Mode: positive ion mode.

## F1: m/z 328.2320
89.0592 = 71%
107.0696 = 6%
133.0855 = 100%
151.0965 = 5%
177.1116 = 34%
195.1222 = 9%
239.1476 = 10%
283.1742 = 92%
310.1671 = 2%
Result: Tentatively CCOCCOCCOCCOCCOCCOCCO (C14H30O7, [M+NH4]+). Likely class: Organooxygen compounds. (p = 0.63). RT 147 s.
Candidates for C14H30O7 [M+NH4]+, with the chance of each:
  CCOCCOCCOCCOCCOCCOCCO, p=63%
  other, p=37%
Peaks:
  m/z 89.0592 C4H9O2+
  m/z 107.0696 C4H11O3+
  m/z 133.0855 C6H13O3+ loss of C8H21NO4
  m/z 151.0965 C6H15O4+ loss of C8H19NO3
  m/z 177.1116 C8H17O4+ loss of C6H17NO3
  m/z 195.1222 C8H19O5+ loss of C6H15NO2
  m/z 239.1476 C10H23O6+ loss of C4H11NO
  m/z 283.1742 C12H27O7+ loss of C2H7N

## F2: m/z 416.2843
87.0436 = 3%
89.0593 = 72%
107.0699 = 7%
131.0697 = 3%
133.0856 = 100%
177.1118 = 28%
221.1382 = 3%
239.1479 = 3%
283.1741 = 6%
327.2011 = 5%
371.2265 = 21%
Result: Likely formula C18H38O9 ([M+NH4]+, ion C18H42NO9+). (p = 0.84). RT 189 s.
Candidates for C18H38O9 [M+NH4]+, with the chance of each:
  3,6,9,12,15,18,21,24-octaoxahexacosan-1-ol, CCOCCOCCOCCOCCOCCOCCOCCOCCO, p=41%
  other, p=59%
Peaks:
  m/z 89.0593 C4H9O2+
  m/z 107.0699 C4H11O3+
  m/z 133.0856 C6H13O3+
  m/z 177.1118 C8H17O4+
  m/z 283.1741 C12H27O7+ loss of C6H15NO2
  m/z 327.2011 C14H31O8+ loss of C4H11NO
  m/z 371.2265 C16H35O9+ loss of C2H7N

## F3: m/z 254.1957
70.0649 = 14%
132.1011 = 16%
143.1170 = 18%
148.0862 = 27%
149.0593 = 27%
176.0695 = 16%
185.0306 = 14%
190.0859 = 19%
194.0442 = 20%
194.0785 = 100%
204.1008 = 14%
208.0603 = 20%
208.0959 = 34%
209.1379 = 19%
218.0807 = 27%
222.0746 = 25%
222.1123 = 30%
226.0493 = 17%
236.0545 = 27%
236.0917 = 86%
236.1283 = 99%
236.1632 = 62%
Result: Ion formula probably C11H28NO5+. This scan alone may not settle the call. RT 155 s.

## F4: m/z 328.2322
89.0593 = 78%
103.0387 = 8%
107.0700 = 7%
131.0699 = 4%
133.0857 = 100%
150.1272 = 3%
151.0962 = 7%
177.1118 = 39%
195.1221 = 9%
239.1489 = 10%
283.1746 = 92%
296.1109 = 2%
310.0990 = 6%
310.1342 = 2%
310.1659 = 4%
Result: Tentatively CCOCCOCCOCCOCCOCCOCCO (C14H30O7, [M+NH4]+). (p = 0.62). RT 159 s.
Candidates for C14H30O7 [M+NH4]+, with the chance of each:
  CCOCCOCCOCCOCCOCCOCCO, p=62%
  other, p=38%
Peaks:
  m/z 89.0593 C4H9O2+
  m/z 103.0387 C4H7O3+
  m/z 107.0700 C4H11O3+
  m/z 133.0857 C6H13O3+ loss of C8H21NO4
  m/z 151.0962 C6H15O4+ loss of C8H19NO3
  m/z 177.1118 C8H17O4+ loss of C6H17NO3
  m/z 195.1221 C8H19O5+ loss of C6H15NO2
  m/z 239.1489 C10H23O6+ loss of C4H11NO
  m/z 283.1746 C12H27O7+ loss of C2H7N

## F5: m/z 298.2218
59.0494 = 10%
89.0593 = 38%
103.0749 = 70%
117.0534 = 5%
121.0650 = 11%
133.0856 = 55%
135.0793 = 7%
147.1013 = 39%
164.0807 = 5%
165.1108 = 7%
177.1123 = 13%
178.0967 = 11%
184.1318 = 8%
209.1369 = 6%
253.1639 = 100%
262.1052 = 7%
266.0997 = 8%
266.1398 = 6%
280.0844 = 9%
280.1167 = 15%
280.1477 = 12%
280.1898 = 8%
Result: Likely formula C13H28O6 ([M+NH4]+, ion C13H32NO6+). (p = 0.89). RT 174 s.
Peaks:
  m/z 59.0494 C3H7O+
  m/z 89.0593 C4H9O2+
  m/z 103.0749 C5H11O2+ loss of C8H21NO4
  m/z 117.0534 C5H9O3+ loss of C8H23NO3
  m/z 121.0650 C8H9O+ loss of C5H23NO5
  m/z 133.0856 C6H13O3+ loss of C7H19NO3
  m/z 135.0793 C9H11O+ loss of C4H21NO5
  m/z 147.1013 C7H15O3+ loss of C6H17NO3
  m/z 165.1108 C7H17O4+ loss of C6H15NO2
  m/z 184.1318 C10H18NO2+ loss of C3H14O4
  m/z 209.1369 C9H21O5+ loss of C4H11NO
  m/z 253.1639 C11H25O6+ loss of C2H7N

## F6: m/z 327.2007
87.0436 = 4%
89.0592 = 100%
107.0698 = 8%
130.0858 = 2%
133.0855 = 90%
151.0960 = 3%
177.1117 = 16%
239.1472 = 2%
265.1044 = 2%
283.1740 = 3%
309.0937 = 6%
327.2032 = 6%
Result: Likely heptaethylene glycol, OCCOCCOCCOCCOCCOCCOCCO or a close isomer (C14H30O8, [M+H]+). (p = 0.80). RT 171 s.
Candidates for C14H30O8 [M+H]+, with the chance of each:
  heptaethylene glycol, OCCOCCOCCOCCOCCOCCOCCO, p=43%
  other, p=57%
Peaks:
  m/z 89.0592 C4H9O2+
  m/z 107.0698 C4H11O3+
  m/z 133.0855 C6H13O3+ loss of C8H18O5
  m/z 177.1117 C8H17O4+ loss of C6H14O4
  m/z 327.2032 C14H31O8+ precursor

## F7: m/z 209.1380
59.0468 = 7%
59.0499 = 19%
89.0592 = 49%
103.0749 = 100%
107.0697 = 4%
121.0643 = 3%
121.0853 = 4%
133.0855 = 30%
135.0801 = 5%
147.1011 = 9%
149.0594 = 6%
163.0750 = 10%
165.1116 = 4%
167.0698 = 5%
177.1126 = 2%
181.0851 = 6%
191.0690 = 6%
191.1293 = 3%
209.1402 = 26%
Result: Likely COCCOCCOCCOCCO (C9H20O5, [M+H]+). (p = 0.80). RT 144 s.
Candidates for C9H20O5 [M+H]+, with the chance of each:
  COCCOCCOCCOCCO, p=80%
  other, p=20%
Peaks:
  m/z 59.0499 C3H7O+ loss of C6H14O4
  m/z 89.0592 C4H9O2+ loss of C5H12O3
  m/z 103.0749 C5H11O2+ loss of C4H10O3
  m/z 133.0855 C6H13O3+ loss of C3H8O2
  m/z 147.1011 C7H15O3+ loss of C2H6O2
  m/z 165.1116 C7H17O4+ loss of C2H4O

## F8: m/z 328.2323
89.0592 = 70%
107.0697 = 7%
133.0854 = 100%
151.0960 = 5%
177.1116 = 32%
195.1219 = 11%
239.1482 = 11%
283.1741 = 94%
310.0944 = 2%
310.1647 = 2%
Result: Tentatively CCOCCOCCOCCOCCOCCOCCO (C14H30O7, [M+NH4]+). (p = 0.63). RT 145 s.
Candidates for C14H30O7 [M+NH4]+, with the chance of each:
  CCOCCOCCOCCOCCOCCOCCO, p=63%
  other, p=37%
Peaks:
  m/z 89.0592 C4H9O2+
  m/z 107.0697 C4H11O3+
  m/z 133.0854 C6H13O3+ loss of C8H21NO4
  m/z 151.0960 C6H15O4+ loss of C8H19NO3
  m/z 177.1116 C8H17O4+ loss of C6H17NO3
  m/z 195.1219 C8H19O5+ loss of C6H15NO2
  m/z 239.1482 C10H23O6+ loss of C4H11NO
  m/z 283.1741 C12H27O7+ loss of C2H7N

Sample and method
Source given for the study: environmental samples
Instrument: LTQ Orbitrap Elite
Study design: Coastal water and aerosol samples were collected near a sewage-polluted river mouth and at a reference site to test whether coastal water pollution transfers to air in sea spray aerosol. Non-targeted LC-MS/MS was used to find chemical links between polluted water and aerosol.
Run details: material: sea spray aerosol on filter
Project: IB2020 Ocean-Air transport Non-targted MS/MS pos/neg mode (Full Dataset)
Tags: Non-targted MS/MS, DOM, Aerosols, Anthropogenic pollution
